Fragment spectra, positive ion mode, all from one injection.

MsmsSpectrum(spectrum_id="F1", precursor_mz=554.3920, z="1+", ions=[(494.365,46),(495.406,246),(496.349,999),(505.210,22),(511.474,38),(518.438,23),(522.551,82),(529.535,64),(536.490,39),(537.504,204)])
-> Ion formula probably C26H57N3O7P+. A better scan would help confirm this. RT = 7.7 min

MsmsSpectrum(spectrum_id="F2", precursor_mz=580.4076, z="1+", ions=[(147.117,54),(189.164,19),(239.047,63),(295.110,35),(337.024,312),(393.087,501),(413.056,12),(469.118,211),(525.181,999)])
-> Ion formula probably C28H59N3O7P+. A better scan would help confirm this. Some main peaks are unassigned, so the spectrum may be mixed. RT = 7.8 min

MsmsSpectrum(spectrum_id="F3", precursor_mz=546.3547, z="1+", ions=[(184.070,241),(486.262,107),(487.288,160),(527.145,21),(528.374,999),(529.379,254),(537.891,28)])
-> Composition C28H53NO7P+; not identified further. A better scan would help confirm this. Some main peaks are unassigned, so the spectrum may be mixed. RT = 7.5 min

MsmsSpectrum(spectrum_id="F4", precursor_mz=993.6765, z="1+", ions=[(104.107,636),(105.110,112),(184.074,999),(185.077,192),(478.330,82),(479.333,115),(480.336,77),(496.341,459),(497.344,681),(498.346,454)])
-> Ion formula probably C48H101N2O14P2+. What was isolated is the M+2 isotope of that ion. RT = 7.5 min

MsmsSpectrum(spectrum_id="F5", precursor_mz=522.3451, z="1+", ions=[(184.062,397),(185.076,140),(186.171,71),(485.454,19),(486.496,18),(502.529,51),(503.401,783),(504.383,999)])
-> Composition C26H51NO7P+; not identified further. What was isolated is the M+2 isotope of that ion. RT = 6.8 min

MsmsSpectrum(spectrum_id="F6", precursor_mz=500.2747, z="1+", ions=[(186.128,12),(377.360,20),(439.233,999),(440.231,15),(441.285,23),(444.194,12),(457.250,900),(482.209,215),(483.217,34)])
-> Composition C23H44NNaO7P+; not identified further. A better scan would help confirm this. Some main peaks are unassigned, so the spectrum may be mixed. RT = 7.1 min

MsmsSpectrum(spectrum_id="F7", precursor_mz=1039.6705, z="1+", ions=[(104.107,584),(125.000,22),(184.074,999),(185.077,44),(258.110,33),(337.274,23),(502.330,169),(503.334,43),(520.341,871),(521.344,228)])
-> Ion formula probably C52H101N2O14P2+. RT = 6.8 min.
Assigned peaks: 104.107 C5H14NO+ | 184.074 C5H15NO4P+

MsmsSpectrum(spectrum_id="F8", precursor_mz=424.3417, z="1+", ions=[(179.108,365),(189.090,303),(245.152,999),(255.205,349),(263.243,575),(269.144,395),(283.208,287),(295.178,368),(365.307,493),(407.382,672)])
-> Ion formula probably C25H46NO4+. A better scan would help confirm this. RT = 6.7 min

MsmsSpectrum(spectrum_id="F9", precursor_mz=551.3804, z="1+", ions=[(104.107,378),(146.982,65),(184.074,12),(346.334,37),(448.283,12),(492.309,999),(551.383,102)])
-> Losses from the precursor: C3H9N to 492.309. Small ions: 104.107 C5H14NO+. No confident formula. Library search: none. RT = 7.7 min

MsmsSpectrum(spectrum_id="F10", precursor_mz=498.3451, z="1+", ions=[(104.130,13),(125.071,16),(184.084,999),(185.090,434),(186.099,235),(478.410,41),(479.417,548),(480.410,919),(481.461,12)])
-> Ion formula probably C24H51NO7P+. What was isolated is the M+2 isotope of that ion. RT = 7.3 min

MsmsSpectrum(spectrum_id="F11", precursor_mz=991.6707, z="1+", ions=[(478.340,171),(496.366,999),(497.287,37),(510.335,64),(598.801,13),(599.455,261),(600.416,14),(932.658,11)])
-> Composition C48H101N2O14P2+; not identified further. A better scan would help confirm this. RT = 7.5 min.
Assigned peaks: 478.340 C24H48NO8+ | 496.366 C28H50NO6+ | 510.335 C28H49NO5P+

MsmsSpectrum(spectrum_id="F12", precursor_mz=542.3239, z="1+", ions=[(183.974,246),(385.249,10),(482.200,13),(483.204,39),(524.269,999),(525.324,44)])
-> Composition C28H49NO7P+; not identified further. A better scan would help confirm this. Some main peaks are unassigned, so the spectrum may be mixed. RT = 6.1 min

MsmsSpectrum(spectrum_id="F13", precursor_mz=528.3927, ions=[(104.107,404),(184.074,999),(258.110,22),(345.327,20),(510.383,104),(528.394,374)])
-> Losses from the precursor: H2O to 510.383. Small ions: 104.107 C5H14NO+. No confident formula. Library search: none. RT = 7.7 min

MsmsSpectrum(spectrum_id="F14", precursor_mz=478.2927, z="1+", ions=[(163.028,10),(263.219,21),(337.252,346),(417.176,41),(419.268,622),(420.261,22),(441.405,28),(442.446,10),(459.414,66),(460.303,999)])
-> Composition C23H45NO7P+; not identified further. A better scan would help confirm this. Some main peaks are unassigned, so the spectrum may be mixed. RT = 7.2 min

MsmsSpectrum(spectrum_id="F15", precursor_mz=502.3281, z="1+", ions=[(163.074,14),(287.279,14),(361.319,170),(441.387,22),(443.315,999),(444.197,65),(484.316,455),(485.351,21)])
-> Likely the lipid LPC O-18:4 (C26H48NO6P, [M+H]+). A better scan would help confirm this. RT = 6.9 min

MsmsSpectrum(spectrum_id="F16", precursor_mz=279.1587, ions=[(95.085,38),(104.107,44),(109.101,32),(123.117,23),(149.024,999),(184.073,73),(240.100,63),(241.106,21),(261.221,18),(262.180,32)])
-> [M+H]+ of C16H22O4; a weak lead is Dibutyl phthalate, CCCCOC(=O)c1ccccc1C(=O)OCCCC or something close to it. RT = 6.9 min.
Chance of each structure for C16H22O4 [M+H]+: Dibutyl phthalate, CCCCOC(=O)c1ccccc1C(=O)OCCCC, p=0.51 | Diisobutyl phthalate, CC(C)COC(=O)c1ccccc1C(=O)OCC(C)C, p=0.07 | MEHP, CCCCC(CC)COC(=O)c1ccccc1C(=O)O, p=0.05 | other, p=0.37
Assigned peaks: 149.024 C8H5O3+

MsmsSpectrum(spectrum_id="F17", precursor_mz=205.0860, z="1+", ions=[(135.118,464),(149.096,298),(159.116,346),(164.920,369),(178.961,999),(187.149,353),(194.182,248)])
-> Ion formula probably C12H13O3+. A better scan would help confirm this. RT = 6.4 min

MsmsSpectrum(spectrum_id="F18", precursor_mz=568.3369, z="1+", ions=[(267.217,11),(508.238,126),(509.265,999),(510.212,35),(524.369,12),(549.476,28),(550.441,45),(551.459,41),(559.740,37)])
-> C28H52NNaO7P+; most likely C28H52NO7P as [M+Na]+. No structure assigned. Likely class: Glycerophospholipids. A better scan would help confirm this. RT = 7.4 min.
Assigned peaks: 509.265 C25H43NaO7P+ (loss of C3H9N)

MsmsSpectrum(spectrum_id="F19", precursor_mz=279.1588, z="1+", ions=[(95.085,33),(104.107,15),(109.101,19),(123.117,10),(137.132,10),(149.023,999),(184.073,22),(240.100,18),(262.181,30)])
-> [M+H]+ of C16H22O4; a weak lead is Dibutyl phthalate, CCCCOC(=O)c1ccccc1C(=O)OCCCC or something close to it. Likely class: Benzene and substituted derivatives. RT = 6.6 min.
Chance of each structure for C16H22O4 [M+H]+: Dibutyl phthalate, CCCCOC(=O)c1ccccc1C(=O)OCCCC, p=0.52 | Diisobutyl phthalate, CC(C)COC(=O)c1ccccc1C(=O)OCC(C)C, p=0.07 | MEHP, CCCCC(CC)COC(=O)c1ccccc1C(=O)O, p=0.05 | other, p=0.36
Assigned peaks: 149.023 C8H5O3+

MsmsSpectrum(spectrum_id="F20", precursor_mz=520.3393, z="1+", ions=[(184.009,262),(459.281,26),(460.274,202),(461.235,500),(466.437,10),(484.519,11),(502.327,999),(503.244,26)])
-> Composition C26H51NO7P+; not identified further. A better scan would help confirm this. RT = 7.2 min

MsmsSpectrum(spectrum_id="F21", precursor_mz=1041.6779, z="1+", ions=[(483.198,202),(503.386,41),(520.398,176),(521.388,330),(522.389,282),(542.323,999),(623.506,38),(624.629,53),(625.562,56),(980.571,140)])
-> Ion formula probably C52H101N2O14P2+. What was isolated is the M+2 isotope of that ion. RT = 7.0 min

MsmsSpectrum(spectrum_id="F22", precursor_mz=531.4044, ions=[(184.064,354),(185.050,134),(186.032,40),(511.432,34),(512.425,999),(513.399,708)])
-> Ion formula probably C33H55O5+. A better scan would help confirm this. Some main peaks are unassigned, so the spectrum may be mixed. RT = 7.7 min

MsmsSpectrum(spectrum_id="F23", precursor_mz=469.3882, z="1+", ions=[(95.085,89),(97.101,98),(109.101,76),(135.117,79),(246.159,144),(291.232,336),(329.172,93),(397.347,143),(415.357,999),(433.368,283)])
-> C28H53O5+; most likely C28H52O5 as [M+H]+. No structure assigned. RT = 7.3 min.
Assigned peaks: 95.085 C7H11+ | 97.101 C7H13+ | 109.101 C8H13+ | 135.117 C10H15+ | 397.347 C28H45O+ (loss of H8O4) | 415.357 C28H47O2+ (loss of 3 H2O) | 433.368 C28H49O3+ (loss of 2 H2O)

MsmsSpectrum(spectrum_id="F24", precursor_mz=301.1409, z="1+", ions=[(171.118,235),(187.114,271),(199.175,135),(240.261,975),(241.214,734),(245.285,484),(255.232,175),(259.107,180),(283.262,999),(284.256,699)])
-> Composition C16H22NaO4+; not identified further. This ion alone may not settle the call. Some main peaks are unassigned, so the spectrum may be mixed. RT = 6.5 min

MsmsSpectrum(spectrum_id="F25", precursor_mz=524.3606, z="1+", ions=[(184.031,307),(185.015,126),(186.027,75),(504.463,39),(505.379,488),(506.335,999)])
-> Composition C26H53NO7P+; not identified further. Likely class: Glycerophospholipids. What was isolated is the M+2 isotope of that ion. RT = 7.8 min

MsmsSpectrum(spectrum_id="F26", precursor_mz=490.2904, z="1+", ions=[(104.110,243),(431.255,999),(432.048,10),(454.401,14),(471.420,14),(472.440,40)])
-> Tentatively the lipid LPC 14:0 (C22H46NO7P, [M+Na]+). RT = 6.3 min

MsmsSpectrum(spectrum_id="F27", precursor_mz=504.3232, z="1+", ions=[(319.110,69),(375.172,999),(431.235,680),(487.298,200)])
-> Ion formula probably C29H47NO4P+. RT = 6.1 min.
Chance of each structure for C29H43O4P [M+NH4]+: CC(C)(C)c1cc2c(c(C(C)(C)C)c1)OP(=O)(O)Oc1c(cc(C(C)(C)C)cc1C(C)(C)C)C2, p=0.47 | other, p=0.53
Assigned peaks: 319.110 C17H20O4P+ | 375.172 C21H28O4P+ | 431.235 C25H36O4P+ (loss of C4H11N) | 487.298 C29H44O4P+ (loss of NH3)

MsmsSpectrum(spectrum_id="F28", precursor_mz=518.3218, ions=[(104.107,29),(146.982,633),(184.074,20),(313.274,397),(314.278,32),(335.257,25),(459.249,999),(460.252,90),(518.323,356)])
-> Tentatively the lipid LPC 16:0 (C24H50NO7P, [M+Na]+). RT = 7.2 min.
Assigned peaks: 146.982 C2H5NaO4P+ | 313.274 C19H37O3+ | 459.249 C21H41NaO7P+ (loss of C3H9N) | 518.323 C24H50NNaO7P+ (precursor)

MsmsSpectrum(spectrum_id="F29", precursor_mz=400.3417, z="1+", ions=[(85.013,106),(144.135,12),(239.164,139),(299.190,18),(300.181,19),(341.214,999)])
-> Composition C23H46NO4+; not identified further. A better scan would help confirm this. Some main peaks are unassigned, so the spectrum may be mixed. RT = 7.3 min

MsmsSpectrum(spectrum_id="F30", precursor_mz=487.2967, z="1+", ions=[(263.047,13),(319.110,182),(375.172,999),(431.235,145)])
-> [M+H]+ of C29H43O4P; best candidate, uncertain: CC(C)(C)c1cc2c(c(C(C)(C)C)c1)OP(=O)(O)Oc1c(cc(C(C)(C)C)cc1C(C)(C)C)C2. RT = 6.1 min.
Chance of each structure for C29H43O4P [M+H]+: CC(C)(C)c1cc2c(c(C(C)(C)C)c1)OP(=O)(O)Oc1c(cc(C(C)(C)C)cc1C(C)(C)C)C2, p=0.54 | CC(C)(C)c1ccc2c(C(C)(C)C)c1Cc1c(C(C)(C)C)ccc(c1C(C)(C)C)OP(=O)(O)O2, p=0.04 | COP1(=O)Oc2c(cc(C(C)(C)C)cc2C(C)(C)C)-c2cc(C(C)(C)C)cc(C(C)(C)C)c2O1, p=0.04 | CC(C)(C)c1cc2c(c(C(C)(C)C)c1)Cc1c(cc(C(C)(C)C)cc1C(C)(C)C)OP(=O)(O)O2, p=0.04 | other, p=0.34
Assigned peaks: 319.110 C17H20O4P+ | 375.172 C21H28O4P+ | 431.235 C25H36O4P+ (loss of C4H8)

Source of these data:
Sample origin: Homo sapiens
Mass spectrometer: LTQ Velos ETD
Material: blood plasma
Method: LC-MS/MS lipidomics positive mode
Clinical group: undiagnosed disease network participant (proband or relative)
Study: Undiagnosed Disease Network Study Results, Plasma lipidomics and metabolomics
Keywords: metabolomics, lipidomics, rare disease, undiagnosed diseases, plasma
